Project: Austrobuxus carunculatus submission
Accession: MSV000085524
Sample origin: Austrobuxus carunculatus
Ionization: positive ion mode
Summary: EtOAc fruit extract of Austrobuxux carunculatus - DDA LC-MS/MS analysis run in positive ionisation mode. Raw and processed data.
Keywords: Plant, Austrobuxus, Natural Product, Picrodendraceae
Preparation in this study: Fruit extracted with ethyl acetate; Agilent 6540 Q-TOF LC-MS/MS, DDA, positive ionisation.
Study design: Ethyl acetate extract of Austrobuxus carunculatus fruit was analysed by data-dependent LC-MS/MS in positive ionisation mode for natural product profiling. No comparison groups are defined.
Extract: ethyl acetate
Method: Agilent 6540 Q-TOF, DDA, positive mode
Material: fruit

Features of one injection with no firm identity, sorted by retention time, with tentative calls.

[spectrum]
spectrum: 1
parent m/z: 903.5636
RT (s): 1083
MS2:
335.218[3], 515.243[10], 518.230[3], 520.249[5] <C34H34NO4+>,
533.257[3], 543.237[3], 547.270[33], 548.272[5],
575.265[100] <C35H35N4O4+>, 576.268[15], 578.242[3], 591.261[9],
593.273[11] <C35H37N4O5+>, 606.282[7], 660.294[7] <C41H42NO7+>, 661.301[71] <C39H41N4O6+>,
662.302[7], 869.555[4], 871.533[7] <C54H71N4O6+ (loss of CH4O)>, 885.547[7],
886.558[8], 903.562[94] <C55H75N4O7+ precursor>
Call: Likely formula C55H74N4O7 ([M+H]+, ion C55H75N4O7+). This scan alone may not settle the call.

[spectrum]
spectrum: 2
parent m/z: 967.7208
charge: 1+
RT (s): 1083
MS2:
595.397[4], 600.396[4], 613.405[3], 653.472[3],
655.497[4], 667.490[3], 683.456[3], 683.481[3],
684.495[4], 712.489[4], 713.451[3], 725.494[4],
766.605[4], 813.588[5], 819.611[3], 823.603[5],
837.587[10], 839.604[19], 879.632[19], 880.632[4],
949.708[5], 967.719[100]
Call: Losses from the precursor: H2O to 949.708.

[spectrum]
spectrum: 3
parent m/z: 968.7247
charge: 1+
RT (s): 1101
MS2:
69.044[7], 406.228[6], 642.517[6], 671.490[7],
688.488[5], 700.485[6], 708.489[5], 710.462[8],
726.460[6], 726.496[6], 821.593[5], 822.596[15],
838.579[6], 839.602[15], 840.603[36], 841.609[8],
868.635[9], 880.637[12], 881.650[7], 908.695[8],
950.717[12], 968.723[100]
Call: Small ions: 69.044 C3H5N2+.

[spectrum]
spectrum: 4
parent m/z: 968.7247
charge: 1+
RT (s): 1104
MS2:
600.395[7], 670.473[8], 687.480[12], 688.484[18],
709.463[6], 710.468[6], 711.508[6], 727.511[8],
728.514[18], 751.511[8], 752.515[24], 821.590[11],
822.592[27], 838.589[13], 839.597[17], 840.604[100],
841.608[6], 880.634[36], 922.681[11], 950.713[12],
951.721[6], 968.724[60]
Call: Losses from the precursor: H2O to 950.713, C2H6O to 922.681.

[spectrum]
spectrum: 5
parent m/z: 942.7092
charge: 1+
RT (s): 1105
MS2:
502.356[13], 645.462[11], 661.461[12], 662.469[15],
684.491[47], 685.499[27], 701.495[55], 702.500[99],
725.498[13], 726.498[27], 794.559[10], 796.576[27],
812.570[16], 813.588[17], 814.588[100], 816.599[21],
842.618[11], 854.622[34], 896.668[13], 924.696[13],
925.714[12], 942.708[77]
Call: Losses from the precursor: H2O to 924.696, C2H6O to 896.668.

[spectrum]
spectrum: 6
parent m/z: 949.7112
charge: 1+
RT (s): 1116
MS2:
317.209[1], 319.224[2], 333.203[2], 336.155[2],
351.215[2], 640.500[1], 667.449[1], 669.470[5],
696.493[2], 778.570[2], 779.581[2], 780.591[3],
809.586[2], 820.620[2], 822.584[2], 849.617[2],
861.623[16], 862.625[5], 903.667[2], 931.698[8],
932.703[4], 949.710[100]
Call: Losses from the precursor: H2O to 931.698, C2H6O to 903.667.

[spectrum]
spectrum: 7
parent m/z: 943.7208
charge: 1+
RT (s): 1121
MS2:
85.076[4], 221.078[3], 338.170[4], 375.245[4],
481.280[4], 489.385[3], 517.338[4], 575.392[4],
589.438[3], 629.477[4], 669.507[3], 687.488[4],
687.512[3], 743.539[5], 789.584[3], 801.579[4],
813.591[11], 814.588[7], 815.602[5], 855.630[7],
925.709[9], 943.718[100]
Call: Losses from the precursor: H2O to 925.709. Small ions: 85.076 C4H9N2+.

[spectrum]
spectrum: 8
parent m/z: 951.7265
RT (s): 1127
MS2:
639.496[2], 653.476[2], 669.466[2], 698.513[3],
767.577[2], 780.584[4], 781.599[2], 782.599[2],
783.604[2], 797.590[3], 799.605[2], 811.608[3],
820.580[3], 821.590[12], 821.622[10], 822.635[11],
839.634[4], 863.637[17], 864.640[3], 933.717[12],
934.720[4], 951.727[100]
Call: Losses from the precursor: H2O to 933.717.
